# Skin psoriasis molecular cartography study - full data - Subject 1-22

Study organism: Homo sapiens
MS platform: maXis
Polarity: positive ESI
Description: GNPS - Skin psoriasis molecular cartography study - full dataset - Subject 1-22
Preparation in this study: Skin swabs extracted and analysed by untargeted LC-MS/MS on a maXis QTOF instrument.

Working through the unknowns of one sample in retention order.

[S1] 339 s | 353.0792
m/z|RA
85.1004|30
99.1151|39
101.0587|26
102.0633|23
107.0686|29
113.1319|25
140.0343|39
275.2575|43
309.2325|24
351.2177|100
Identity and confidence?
Small ions: 140.0343 C6H6NO3+, 113.1319 C8H17+, 85.1004 C6H13+.

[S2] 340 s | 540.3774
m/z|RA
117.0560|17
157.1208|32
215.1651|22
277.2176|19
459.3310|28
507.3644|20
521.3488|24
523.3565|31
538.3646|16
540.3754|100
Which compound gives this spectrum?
Ion formula probably C26H54NO10+. This scan alone may not settle the call.

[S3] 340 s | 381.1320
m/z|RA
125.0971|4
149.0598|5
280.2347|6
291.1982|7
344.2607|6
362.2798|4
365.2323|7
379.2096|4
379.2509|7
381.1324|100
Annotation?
Ion formula probably C20H22NaO6+. This scan alone may not settle the call.

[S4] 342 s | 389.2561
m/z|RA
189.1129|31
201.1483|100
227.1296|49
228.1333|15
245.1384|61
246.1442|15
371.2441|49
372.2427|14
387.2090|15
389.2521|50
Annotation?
Mass differences fit H2O to 371.2441.

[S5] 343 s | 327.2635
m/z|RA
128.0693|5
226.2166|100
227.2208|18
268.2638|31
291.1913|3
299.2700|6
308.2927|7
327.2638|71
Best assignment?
Peaks explained: 299.2700 C17H35N2O2+, 268.2638 C17H34NO+, 226.2166 C14H28NO+, 128.0693 C6H10NO2+. Ion C18H35N2O3+, likely [M+H]+ of C18H34N2O3; structure open. (p = 0.79)

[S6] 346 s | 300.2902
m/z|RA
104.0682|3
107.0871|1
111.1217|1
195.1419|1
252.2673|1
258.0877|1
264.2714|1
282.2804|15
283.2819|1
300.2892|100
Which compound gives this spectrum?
Assigned ions: 282.2804 C18H36NO+, 252.2673 C17H34N+. Ion C18H38NO2+, likely [M+H]+ of C18H37NO2; structure open. (p = 0.78)

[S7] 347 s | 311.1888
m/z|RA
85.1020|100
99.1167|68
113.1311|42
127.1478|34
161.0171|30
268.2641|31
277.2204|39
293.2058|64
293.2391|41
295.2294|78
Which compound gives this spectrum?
Small ions: 127.1478 C9H19+, 113.1311 C8H17+, 99.1167 C7H15+, 85.1020 C6H13+.

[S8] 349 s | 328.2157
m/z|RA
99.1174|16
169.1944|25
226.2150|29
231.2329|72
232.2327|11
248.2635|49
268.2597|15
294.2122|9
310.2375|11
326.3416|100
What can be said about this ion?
Small ions: 169.1944 C12H25+, 99.1174 C7H15+.

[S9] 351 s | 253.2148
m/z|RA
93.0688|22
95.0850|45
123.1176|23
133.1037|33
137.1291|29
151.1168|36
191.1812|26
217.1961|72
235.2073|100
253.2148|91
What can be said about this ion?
Fragments: 217.1961 C16H25+, 95.0850 C7H11+. Ion formula probably C16H29O2+.

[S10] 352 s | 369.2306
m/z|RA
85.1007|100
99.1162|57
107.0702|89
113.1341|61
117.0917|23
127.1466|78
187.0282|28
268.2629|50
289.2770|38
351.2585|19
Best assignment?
Small ions: 117.0917 C6H13O2+, 107.0702 C4H11O3+, 99.1162 C7H15+, 85.1007 C6H13+.

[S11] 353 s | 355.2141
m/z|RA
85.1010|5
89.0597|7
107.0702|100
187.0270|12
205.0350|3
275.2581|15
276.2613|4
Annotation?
Likely 2-(2-dodecoxyethoxy)ethyl hydrogen sulfate, CCCCCCCCCCCCOCCOCCOS(=O)(=O)O or a close isomer (C16H34O6S, [M+H]+). (p = 0.76).
Ranked candidates for C16H34O6S [M+H]+: 76% 2-(2-dodecoxyethoxy)ethyl hydrogen sulfate, CCCCCCCCCCCCOCCOCCOS(=O)(=O)O | 24% none of these

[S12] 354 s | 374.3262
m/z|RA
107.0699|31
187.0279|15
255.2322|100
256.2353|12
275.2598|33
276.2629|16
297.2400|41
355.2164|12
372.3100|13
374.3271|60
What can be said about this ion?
Fragment formulas: 297.2400 C18H33O3+, 255.2322 C16H31O2+, 107.0699 C4H11O3+. Ion formula probably C21H44NO4+. (p = 0.66)

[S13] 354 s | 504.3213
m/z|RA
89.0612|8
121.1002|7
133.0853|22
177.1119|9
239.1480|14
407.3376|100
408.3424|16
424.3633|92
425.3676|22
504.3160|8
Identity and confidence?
Fragments: 407.3376 C22H47O6+, 177.1119 C8H17O4+, 133.0853 C6H13O3+, 121.1002 C9H13+. [M+NH4]+ of C22H46O9S; a weak lead is C12-alkyl-5-ethoxy-sulfate, CCCCCCCCCCCCOCCOCCOCCOCCOCCOS(=O)(=O)O or something close to it. (p = 0.60).
Ranked candidates for C22H46O9S [M+NH4]+: 60% C12-alkyl-5-ethoxy-sulfate, CCCCCCCCCCCCOCCOCCOCCOCCOCCOS(=O)(=O)O | 40% none of these

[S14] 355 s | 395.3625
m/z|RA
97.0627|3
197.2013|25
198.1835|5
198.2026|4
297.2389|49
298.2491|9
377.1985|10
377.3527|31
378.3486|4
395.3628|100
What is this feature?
Ion formula C24H47N2O2+; adduct and structure open. This scan alone may not settle the call.

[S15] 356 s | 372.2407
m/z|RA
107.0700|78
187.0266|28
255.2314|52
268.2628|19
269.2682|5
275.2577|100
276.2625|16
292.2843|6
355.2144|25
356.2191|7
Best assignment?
Fragments: 355.2144 C16H35O6S+, 275.2577 C16H35O3+, 187.0266 C4H11O6S+, 107.0700 C4H11O3+. [M+NH4]+ of C16H34O6S; a weak lead is 2-(2-dodecoxyethoxy)ethyl hydrogen sulfate, CCCCCCCCCCCCOCCOCCOS(=O)(=O)O or something close to it. (p = 0.61).
Ranked candidates for C16H34O6S [M+NH4]+: 61% 2-(2-dodecoxyethoxy)ethyl hydrogen sulfate, CCCCCCCCCCCCOCCOCCOS(=O)(=O)O | 39% none of these

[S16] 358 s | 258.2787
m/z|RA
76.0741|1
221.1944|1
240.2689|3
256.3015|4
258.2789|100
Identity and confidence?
Ion formula C16H36NO+; adduct and structure open.

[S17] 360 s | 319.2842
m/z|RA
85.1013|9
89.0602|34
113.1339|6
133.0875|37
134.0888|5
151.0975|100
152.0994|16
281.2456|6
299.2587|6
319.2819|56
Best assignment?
[M+H]+ of C18H38O4; a weak lead is Triethylene Glycol Monododecyl Ether, CCCCCCCCCCCCOCCOCCOCCO or something close to it. This scan alone may not settle the call. (p = 0.52).
Ranked candidates for C18H38O4 [M+H]+: 52% Triethylene Glycol Monododecyl Ether, CCCCCCCCCCCCOCCOCCOCCO | 48% none of these

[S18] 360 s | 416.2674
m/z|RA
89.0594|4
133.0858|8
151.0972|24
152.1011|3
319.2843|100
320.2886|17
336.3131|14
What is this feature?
[M+NH4]+ of C18H38O7S; a weak lead is 2-[2-(2-dodecoxyethoxy)ethoxy]ethyl hydrogen sulfate, CCCCCCCCCCCCOCCOCCOCCOS(=O)(=O)O or something close to it. (p = 0.64).
Ranked candidates for C18H38O7S [M+NH4]+: 64% 2-[2-(2-dodecoxyethoxy)ethoxy]ethyl hydrogen sulfate, CCCCCCCCCCCCOCCOCCOCCOS(=O)(=O)O | 36% none of these

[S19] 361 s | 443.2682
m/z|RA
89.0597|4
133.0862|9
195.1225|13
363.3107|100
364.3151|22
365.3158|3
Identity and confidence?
Main product ions: 363.3107 C20H43O5+, 195.1225 C8H19O5+, 133.0862 C6H13O3+, 89.0597 C4H9O2+. Likely CCCCCCCCCCCCOCCOCCOCCOCCOS(=O)(=O)O or a close isomer (C20H42O8S, [M+H]+). (p = 0.75).
Ranked candidates for C20H42O8S [M+H]+: 75% CCCCCCCCCCCCOCCOCCOCCOCCOS(=O)(=O)O | 25% none of these

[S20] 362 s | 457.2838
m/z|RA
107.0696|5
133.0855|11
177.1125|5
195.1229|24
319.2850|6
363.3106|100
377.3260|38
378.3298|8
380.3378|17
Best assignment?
Main product ions: 377.3260 C21H45O5+, 363.3106 C20H43O5+, 195.1229 C8H19O5+, 133.0855 C6H13O3+. [M+H]+ of C21H44O8S; a weak lead is CCCCCCCCCCCCCOCCOCCOCCOCCOS(=O)(=O)O or something close to it. (p = 0.68).
Ranked candidates for C21H44O8S [M+H]+: 68% CCCCCCCCCCCCCOCCOCCOCCOCCOS(=O)(=O)O | 32% none of these

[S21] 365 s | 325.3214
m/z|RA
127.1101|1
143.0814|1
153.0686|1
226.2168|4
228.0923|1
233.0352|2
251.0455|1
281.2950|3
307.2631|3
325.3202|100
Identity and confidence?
Fragments: 281.2950 C18H37N2+, 226.2168 C14H28NO+. Ion formula probably C20H41N2O+.

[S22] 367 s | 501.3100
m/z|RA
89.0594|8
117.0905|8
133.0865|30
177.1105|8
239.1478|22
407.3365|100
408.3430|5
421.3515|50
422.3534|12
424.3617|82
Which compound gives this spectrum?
[M+H]+ of C23H48O9S; a weak lead is CCCCCCCCCCCCCOCCOCCOCCOCCOCCOS(=O)(=O)O or something close to it. This scan alone may not settle the call. (p = 0.51).
Ranked candidates for C23H48O9S [M+H]+: 51% CCCCCCCCCCCCCOCCOCCOCCOCCOCCOS(=O)(=O)O | 49% none of these

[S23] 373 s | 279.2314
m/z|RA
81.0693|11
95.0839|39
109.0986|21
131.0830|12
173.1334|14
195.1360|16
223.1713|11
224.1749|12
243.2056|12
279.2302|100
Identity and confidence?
Ion formula C18H31O2+; adduct and structure open. This scan alone may not settle the call.

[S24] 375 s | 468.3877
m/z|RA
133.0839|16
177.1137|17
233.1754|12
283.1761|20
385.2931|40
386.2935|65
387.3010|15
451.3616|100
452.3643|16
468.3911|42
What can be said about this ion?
Peaks explained: 451.3616 C24H51O7+, 283.1761 C12H27O7+, 233.1754 C12H25O4+. [M+NH4]+ of C24H50O7; a weak lead is Hexaethylene glycol monododecyl ether, CCCCCCCCCCCCOCCOCCOCCOCCOCCOCCO or something close to it.

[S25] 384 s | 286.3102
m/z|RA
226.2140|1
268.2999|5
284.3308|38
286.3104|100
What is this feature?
Ion formula probably C18H40NO+. This scan alone may not settle the call.

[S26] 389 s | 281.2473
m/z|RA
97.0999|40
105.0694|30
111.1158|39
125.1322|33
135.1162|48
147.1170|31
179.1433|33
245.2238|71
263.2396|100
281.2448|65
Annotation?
Main product ions: 135.1162 C10H15+, 97.0999 C7H13+. Ion formula C18H33O2+; adduct and structure open.

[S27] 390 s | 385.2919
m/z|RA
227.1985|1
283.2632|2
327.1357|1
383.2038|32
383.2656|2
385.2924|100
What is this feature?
Ion formula probably C20H42NaO5+. This ion alone may not settle the call.

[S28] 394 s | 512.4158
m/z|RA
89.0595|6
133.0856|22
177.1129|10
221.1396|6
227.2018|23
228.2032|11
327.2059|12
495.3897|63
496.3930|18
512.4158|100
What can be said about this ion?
Peaks explained: 495.3897 C26H55O8+, 227.2018 C14H27O2+, 221.1396 C10H21O5+, 177.1129 C8H17O4+, 133.0856 C6H13O3+, 89.0595 C4H9O2+. Ion formula probably C26H58NO8+. (p = 0.58).
Ranked candidates for C26H54O8 [M+NH4]+: 38% Dodecylheptaglycol, CCCCCCCCCCCCOCCOCCOCCOCCOCCOCCOCCO | 62% none of these

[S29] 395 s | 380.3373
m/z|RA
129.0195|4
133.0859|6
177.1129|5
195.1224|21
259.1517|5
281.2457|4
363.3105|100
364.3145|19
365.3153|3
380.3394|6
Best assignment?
Likely 3,6,9,12-Tetraoxatetracosan-1-ol, CCCCCCCCCCCCOCCOCCOCCOCCO or a close isomer (C20H42O5, [M+NH4]+). This scan alone may not settle the call. (p = 0.75).
Ranked candidates for C20H42O5 [M+NH4]+: 75% 3,6,9,12-Tetraoxatetracosan-1-ol, CCCCCCCCCCCCOCCOCCOCCOCCO | 25% none of these

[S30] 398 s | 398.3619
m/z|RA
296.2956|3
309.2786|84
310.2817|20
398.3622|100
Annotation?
Ion formula C24H48NO3+; adduct and structure open. This scan alone may not settle the call. (p = 0.91)
